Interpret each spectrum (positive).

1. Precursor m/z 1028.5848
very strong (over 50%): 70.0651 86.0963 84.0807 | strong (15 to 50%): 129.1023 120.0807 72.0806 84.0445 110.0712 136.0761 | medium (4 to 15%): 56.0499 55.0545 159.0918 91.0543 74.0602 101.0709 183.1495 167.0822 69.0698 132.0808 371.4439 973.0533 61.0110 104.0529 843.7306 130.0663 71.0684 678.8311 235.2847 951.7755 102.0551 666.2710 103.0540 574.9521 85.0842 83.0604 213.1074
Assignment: By mass alone: 159.0918 C10H11N2+, 136.0761 C8H10NO+, 132.0808 C9H10N+, 129.1023 C6H13N2O+, 120.0807 C8H10N+, 110.0712 C5H8N3+, 103.0540 C8H7+, 102.0551 C4H8NO2+, 101.0709 C4H9N2O+, 91.0543 C7H7+, 86.0963 C5H12N+, 84.0807 C5H10N+, 84.0445 C4H6NO+, 83.0604 C4H7N2+, 74.0602 C3H8NO+, 72.0806 C4H10N+, 70.0651 C4H8N+, 69.0698 C5H9+, 56.0499 C3H6N+, 55.0545 C4H7+. Elutes at 305 s.

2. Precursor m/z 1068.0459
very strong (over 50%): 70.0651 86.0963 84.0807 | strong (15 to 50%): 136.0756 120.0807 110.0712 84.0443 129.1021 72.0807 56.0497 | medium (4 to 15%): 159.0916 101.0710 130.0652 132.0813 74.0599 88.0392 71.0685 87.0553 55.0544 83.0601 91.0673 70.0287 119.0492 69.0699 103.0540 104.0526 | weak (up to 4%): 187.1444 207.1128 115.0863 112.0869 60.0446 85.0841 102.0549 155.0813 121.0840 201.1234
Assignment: By mass alone: 159.0916 C10H11N2+, 136.0756 C8H10NO+, 130.0652 C9H8N+, 129.1021 C6H13N2O+, 120.0807 C8H10N+, 110.0712 C5H8N3+, 101.0710 C4H9N2O+, 88.0392 C3H6NO2+, 87.0553 C3H7N2O+, 86.0963 C5H12N+, 84.0807 C5H10N+, 84.0443 C4H6NO+, 83.0601 C4H7N2+, 74.0599 C3H8NO+, 72.0807 C4H10N+, 70.0651 C4H8N+, 56.0497 C3H6N+, 55.0544 C4H7+. Elutes at 305 s.

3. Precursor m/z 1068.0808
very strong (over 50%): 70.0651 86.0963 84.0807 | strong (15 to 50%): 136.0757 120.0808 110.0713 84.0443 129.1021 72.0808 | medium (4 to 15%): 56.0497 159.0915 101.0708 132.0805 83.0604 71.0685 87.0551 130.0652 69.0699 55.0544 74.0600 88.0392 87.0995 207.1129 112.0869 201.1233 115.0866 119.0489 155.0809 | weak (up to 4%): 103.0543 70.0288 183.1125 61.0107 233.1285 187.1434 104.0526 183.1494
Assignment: By mass alone: 159.0915 C10H11N2+, 136.0757 C8H10NO+, 132.0805 C9H10N+, 130.0652 C9H8N+, 129.1021 C6H13N2O+, 120.0808 C8H10N+, 110.0713 C5H8N3+, 101.0708 C4H9N2O+, 87.0551 C3H7N2O+, 86.0963 C5H12N+, 84.0807 C5H10N+, 84.0443 C4H6NO+, 83.0604 C4H7N2+, 72.0808 C4H10N+, 70.0651 C4H8N+, 69.0699 C5H9+, 56.0497 C3H6N+. Elutes at 307 s.

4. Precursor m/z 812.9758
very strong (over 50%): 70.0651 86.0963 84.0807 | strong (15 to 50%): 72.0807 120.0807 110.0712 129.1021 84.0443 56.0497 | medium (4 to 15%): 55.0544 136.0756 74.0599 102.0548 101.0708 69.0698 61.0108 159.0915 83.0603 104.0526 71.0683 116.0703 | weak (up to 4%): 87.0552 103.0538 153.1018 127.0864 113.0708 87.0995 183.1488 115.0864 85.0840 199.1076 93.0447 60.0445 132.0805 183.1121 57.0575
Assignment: By mass alone: 136.0756 C8H10NO+, 129.1021 C6H13N2O+, 120.0807 C8H10N+, 110.0712 C5H8N3+, 102.0548 C4H8NO2+, 101.0708 C4H9N2O+, 86.0963 C5H12N+, 84.0807 C5H10N+, 84.0443 C4H6NO+, 74.0599 C3H8NO+, 72.0807 C4H10N+, 70.0651 C4H8N+, 69.0698 C5H9+, 56.0497 C3H6N+, 55.0544 C4H7+. Elutes at 309 s.

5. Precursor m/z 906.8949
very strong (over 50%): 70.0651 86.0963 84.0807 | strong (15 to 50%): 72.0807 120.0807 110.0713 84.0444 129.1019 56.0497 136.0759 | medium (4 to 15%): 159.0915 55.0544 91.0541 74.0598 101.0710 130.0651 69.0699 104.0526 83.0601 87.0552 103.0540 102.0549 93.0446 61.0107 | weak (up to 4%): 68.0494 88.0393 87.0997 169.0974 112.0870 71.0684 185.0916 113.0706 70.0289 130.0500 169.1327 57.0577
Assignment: By mass alone: 159.0915 C10H11N2+, 136.0759 C8H10NO+, 130.0651 C9H8N+, 129.1019 C6H13N2O+, 120.0807 C8H10N+, 110.0713 C5H8N3+, 101.0710 C4H9N2O+, 91.0541 C7H7+, 87.0552 C3H7N2O+, 86.0963 C5H12N+, 84.0807 C5H10N+, 84.0444 C4H6NO+, 83.0601 C4H7N2+, 74.0598 C3H8NO+, 72.0807 C4H10N+, 70.0651 C4H8N+, 69.0699 C5H9+, 56.0497 C3H6N+, 55.0544 C4H7+. Elutes at 309 s.

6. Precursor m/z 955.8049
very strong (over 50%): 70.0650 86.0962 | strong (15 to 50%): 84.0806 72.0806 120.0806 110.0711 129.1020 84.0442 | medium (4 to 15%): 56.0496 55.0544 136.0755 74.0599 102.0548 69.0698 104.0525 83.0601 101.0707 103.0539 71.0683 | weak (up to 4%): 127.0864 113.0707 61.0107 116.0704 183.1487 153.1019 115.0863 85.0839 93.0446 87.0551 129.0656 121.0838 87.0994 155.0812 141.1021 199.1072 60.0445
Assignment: By mass alone: 136.0755 C8H10NO+, 129.1020 C6H13N2O+, 120.0806 C8H10N+, 110.0711 C5H8N3+, 102.0548 C4H8NO2+, 86.0962 C5H12N+, 84.0806 C5H10N+, 84.0442 C4H6NO+, 74.0599 C3H8NO+, 72.0806 C4H10N+, 70.0650 C4H8N+, 69.0698 C5H9+, 56.0496 C3H6N+, 55.0544 C4H7+. Elutes at 309 s.

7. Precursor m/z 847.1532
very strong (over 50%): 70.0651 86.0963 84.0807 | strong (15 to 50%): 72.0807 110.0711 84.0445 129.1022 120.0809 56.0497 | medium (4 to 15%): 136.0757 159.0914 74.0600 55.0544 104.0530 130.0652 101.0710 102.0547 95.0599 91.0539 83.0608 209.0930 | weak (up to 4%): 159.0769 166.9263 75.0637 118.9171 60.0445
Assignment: By mass alone: 159.0914 C10H11N2+, 136.0757 C8H10NO+, 130.0652 C9H8N+, 129.1022 C6H13N2O+, 120.0809 C8H10N+, 110.0711 C5H8N3+, 102.0547 C4H8NO2+, 101.0710 C4H9N2O+, 95.0599 C5H7N2+, 86.0963 C5H12N+, 84.0807 C5H10N+, 84.0445 C4H6NO+, 74.0600 C3H8NO+, 72.0807 C4H10N+, 70.0651 C4H8N+, 56.0497 C3H6N+, 55.0544 C4H7+. Elutes at 309 s.

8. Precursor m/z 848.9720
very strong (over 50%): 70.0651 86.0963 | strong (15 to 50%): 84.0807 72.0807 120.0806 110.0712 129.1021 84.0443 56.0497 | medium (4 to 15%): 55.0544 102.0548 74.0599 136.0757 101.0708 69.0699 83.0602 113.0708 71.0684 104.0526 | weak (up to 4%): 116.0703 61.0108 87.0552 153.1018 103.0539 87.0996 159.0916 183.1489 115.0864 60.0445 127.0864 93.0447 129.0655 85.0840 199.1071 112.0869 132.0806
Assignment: By mass alone: 136.0757 C8H10NO+, 129.1021 C6H13N2O+, 120.0806 C8H10N+, 110.0712 C5H8N3+, 102.0548 C4H8NO2+, 86.0963 C5H12N+, 84.0807 C5H10N+, 84.0443 C4H6NO+, 74.0599 C3H8NO+, 72.0807 C4H10N+, 70.0651 C4H8N+, 56.0497 C3H6N+, 55.0544 C4H7+. Elutes at 309 s.

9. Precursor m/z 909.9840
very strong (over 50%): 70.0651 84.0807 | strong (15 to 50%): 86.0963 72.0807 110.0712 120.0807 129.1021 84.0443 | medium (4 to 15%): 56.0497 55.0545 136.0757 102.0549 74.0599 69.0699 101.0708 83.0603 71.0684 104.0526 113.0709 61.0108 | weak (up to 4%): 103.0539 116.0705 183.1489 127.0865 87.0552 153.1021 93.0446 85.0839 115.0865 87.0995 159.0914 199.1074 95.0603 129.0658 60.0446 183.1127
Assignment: By mass alone: 136.0757 C8H10NO+, 129.1021 C6H13N2O+, 120.0807 C8H10N+, 110.0712 C5H8N3+, 102.0549 C4H8NO2+, 101.0708 C4H9N2O+, 86.0963 C5H12N+, 84.0807 C5H10N+, 84.0443 C4H6NO+, 83.0603 C4H7N2+, 74.0599 C3H8NO+, 72.0807 C4H10N+, 70.0651 C4H8N+, 69.0699 C5H9+, 56.0497 C3H6N+, 55.0545 C4H7+. Elutes at 309 s.

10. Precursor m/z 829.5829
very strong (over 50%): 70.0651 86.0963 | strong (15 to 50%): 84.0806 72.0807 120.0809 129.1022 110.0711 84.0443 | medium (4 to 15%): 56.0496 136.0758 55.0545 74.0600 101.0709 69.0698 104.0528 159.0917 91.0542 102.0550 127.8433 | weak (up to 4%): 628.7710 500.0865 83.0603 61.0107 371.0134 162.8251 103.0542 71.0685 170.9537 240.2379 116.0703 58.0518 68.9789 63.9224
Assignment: By mass alone: 159.0917 C10H11N2+, 136.0758 C8H10NO+, 129.1022 C6H13N2O+, 120.0809 C8H10N+, 110.0711 C5H8N3+, 101.0709 C4H9N2O+, 86.0963 C5H12N+, 84.0806 C5H10N+, 84.0443 C4H6NO+, 74.0600 C3H8NO+, 72.0807 C4H10N+, 70.0651 C4H8N+, 69.0698 C5H9+, 56.0496 C3H6N+, 55.0545 C4H7+. Elutes at 310 s.

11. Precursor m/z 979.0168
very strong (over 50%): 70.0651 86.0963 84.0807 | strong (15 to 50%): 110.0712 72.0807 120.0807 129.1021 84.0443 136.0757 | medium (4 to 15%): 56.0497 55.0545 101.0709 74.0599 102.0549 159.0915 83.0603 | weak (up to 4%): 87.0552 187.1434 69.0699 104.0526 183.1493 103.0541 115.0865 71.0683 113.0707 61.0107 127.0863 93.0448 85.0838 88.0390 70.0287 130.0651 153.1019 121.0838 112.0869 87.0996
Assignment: By mass alone: 159.0915 C10H11N2+, 136.0757 C8H10NO+, 129.1021 C6H13N2O+, 120.0807 C8H10N+, 110.0712 C5H8N3+, 102.0549 C4H8NO2+, 101.0709 C4H9N2O+, 86.0963 C5H12N+, 84.0807 C5H10N+, 84.0443 C4H6NO+, 74.0599 C3H8NO+, 72.0807 C4H10N+, 70.0651 C4H8N+, 56.0497 C3H6N+, 55.0545 C4H7+. Elutes at 310 s.

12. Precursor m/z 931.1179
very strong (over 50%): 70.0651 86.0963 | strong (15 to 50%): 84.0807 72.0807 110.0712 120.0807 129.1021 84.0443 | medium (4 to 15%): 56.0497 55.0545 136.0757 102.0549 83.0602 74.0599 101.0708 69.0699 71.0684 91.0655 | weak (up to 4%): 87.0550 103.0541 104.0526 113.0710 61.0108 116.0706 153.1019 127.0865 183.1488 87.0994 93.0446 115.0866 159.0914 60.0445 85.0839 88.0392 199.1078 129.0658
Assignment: By mass alone: 136.0757 C8H10NO+, 129.1021 C6H13N2O+, 120.0807 C8H10N+, 110.0712 C5H8N3+, 102.0549 C4H8NO2+, 101.0708 C4H9N2O+, 86.0963 C5H12N+, 84.0807 C5H10N+, 84.0443 C4H6NO+, 83.0602 C4H7N2+, 74.0599 C3H8NO+, 72.0807 C4H10N+, 70.0651 C4H8N+, 56.0497 C3H6N+, 55.0545 C4H7+. Elutes at 310 s.

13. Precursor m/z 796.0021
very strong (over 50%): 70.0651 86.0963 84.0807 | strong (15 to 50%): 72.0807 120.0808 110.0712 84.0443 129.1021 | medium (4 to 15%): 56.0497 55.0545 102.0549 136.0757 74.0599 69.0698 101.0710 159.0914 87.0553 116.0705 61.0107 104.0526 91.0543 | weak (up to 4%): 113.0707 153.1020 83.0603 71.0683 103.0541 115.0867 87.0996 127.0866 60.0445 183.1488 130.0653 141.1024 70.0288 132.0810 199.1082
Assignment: By mass alone: 159.0914 C10H11N2+, 136.0757 C8H10NO+, 129.1021 C6H13N2O+, 120.0808 C8H10N+, 110.0712 C5H8N3+, 102.0549 C4H8NO2+, 101.0710 C4H9N2O+, 86.0963 C5H12N+, 84.0807 C5H10N+, 84.0443 C4H6NO+, 74.0599 C3H8NO+, 72.0807 C4H10N+, 70.0651 C4H8N+, 69.0698 C5H9+, 56.0497 C3H6N+, 55.0545 C4H7+. Elutes at 310 s.

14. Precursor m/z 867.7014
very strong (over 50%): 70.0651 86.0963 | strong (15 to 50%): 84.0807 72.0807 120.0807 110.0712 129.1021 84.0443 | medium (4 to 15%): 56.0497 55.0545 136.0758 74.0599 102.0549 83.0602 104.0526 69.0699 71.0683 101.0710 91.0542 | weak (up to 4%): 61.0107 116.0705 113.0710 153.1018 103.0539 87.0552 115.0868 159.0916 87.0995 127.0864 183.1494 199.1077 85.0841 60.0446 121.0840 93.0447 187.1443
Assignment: By mass alone: 136.0758 C8H10NO+, 129.1021 C6H13N2O+, 120.0807 C8H10N+, 110.0712 C5H8N3+, 102.0549 C4H8NO2+, 86.0963 C5H12N+, 84.0807 C5H10N+, 84.0443 C4H6NO+, 83.0602 C4H7N2+, 74.0599 C3H8NO+, 72.0807 C4H10N+, 70.0651 C4H8N+, 56.0497 C3H6N+, 55.0545 C4H7+. Elutes at 310 s.

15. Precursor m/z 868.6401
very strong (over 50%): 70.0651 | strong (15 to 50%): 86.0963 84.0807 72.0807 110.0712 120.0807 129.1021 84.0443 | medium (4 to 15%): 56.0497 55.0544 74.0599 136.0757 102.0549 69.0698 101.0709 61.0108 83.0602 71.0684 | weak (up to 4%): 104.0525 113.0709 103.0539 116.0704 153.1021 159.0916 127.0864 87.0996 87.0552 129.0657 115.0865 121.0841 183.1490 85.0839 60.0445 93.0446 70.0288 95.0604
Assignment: By mass alone: 136.0757 C8H10NO+, 129.1021 C6H13N2O+, 120.0807 C8H10N+, 110.0712 C5H8N3+, 102.0549 C4H8NO2+, 86.0963 C5H12N+, 84.0807 C5H10N+, 84.0443 C4H6NO+, 74.0599 C3H8NO+, 72.0807 C4H10N+, 70.0651 C4H8N+, 56.0497 C3H6N+, 55.0544 C4H7+. Elutes at 311 s.

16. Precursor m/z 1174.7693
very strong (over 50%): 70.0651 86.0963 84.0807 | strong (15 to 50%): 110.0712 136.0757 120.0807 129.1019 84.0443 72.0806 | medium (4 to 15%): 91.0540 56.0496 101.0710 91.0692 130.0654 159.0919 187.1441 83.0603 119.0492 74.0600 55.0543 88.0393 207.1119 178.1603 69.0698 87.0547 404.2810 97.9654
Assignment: By mass alone: 159.0919 C10H11N2+, 136.0757 C8H10NO+, 130.0654 C9H8N+, 129.1019 C6H13N2O+, 120.0807 C8H10N+, 110.0712 C5H8N3+, 101.0710 C4H9N2O+, 91.0540 C7H7+, 88.0393 C3H6NO2+, 86.0963 C5H12N+, 84.0807 C5H10N+, 84.0443 C4H6NO+, 83.0603 C4H7N2+, 74.0600 C3H8NO+, 72.0806 C4H10N+, 70.0651 C4H8N+, 56.0496 C3H6N+, 55.0543 C4H7+. Elutes at 312 s.

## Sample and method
Organism: Mus musculus
Instrument: Q Exactive
Sample: genotype: Baat knockout; extract: 70% methanol; material: liver
Study: BAAT knockout mouse metabolome
Tags: Mouse, bile acid, BAAT
